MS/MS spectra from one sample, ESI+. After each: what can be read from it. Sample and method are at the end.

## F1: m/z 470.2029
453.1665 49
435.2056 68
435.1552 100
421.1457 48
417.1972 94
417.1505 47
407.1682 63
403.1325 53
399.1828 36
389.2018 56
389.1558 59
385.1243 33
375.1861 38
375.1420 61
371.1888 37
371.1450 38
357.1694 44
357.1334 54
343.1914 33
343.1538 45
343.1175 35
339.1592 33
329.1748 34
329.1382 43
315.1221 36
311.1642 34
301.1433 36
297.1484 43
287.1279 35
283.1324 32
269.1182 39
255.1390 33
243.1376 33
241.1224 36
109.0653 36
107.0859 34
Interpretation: Composition C22H32NO10+; not identified further. This scan alone may not settle the call. It comes off at 6.4 min.

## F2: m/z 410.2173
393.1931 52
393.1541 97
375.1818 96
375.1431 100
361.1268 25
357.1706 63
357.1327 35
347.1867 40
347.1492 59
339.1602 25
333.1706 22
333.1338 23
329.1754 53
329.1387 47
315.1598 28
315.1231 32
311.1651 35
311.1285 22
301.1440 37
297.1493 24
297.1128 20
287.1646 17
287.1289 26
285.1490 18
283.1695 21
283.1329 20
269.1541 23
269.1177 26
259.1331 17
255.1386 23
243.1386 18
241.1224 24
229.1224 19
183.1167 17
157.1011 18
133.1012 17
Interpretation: Ion C21H32NO7+, likely [M+NH4]+ of C21H28O7; structure open. It comes off at 6.4 min.
Annotated peaks: 393.1931 C21H29O7+ loss of NH3 | 375.1818 C21H27O6+ loss of H2O + NH3 | 357.1706 C21H25O5+ loss of 2 H2O + NH3 | 347.1867 C20H27O5+ loss of CH5NO2 | 347.1492 C19H23O6+ loss of C2H9NO | 339.1602 C21H23O4+ loss of H9NO3 | 333.1706 C19H25O5+ loss of C2H7NO2 | 333.1338 C18H21O6+ loss of C3H11NO | 329.1754 C20H25O4+ loss of CH7NO3 | 329.1387 C19H21O5+ loss of C2H11NO2 | 315.1598 C19H23O4+ loss of C2H9NO3 | 315.1231 C18H19O5+ loss of C3H13NO2 | 311.1651 C20H23O3+ loss of CH9NO4 | 311.1285 C19H19O4+ loss of C2H13NO3 | 301.1440 C18H21O4+ | 297.1493 C19H21O3+ | 297.1128 C18H17O4+ | 287.1646 C18H23O3+ | 285.1490 C18H21O3+ | 283.1695 C19H23O2+ | 269.1541 C18H21O2+ | 259.1331 C16H19O3+ | 243.1386 C16H19O2+ | 229.1224 C15H17O2+ | 183.1167 C14H15+ | 157.1011 C12H13+ | 133.1012 C10H13+

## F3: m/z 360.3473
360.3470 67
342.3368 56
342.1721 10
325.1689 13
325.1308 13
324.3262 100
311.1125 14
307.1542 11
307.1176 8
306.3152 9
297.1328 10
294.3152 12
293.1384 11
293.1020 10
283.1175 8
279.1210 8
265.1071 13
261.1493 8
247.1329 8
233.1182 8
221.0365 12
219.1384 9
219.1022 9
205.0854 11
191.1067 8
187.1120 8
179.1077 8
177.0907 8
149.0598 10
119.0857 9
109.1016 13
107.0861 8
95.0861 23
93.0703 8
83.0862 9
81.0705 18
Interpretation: Composition C21H46NO3+; not identified further. It comes off at 6.5 min.

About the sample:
Instrument: Q Exactive
Preparation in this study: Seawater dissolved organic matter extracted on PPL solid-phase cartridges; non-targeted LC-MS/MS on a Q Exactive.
Run type: pooled QC
Project: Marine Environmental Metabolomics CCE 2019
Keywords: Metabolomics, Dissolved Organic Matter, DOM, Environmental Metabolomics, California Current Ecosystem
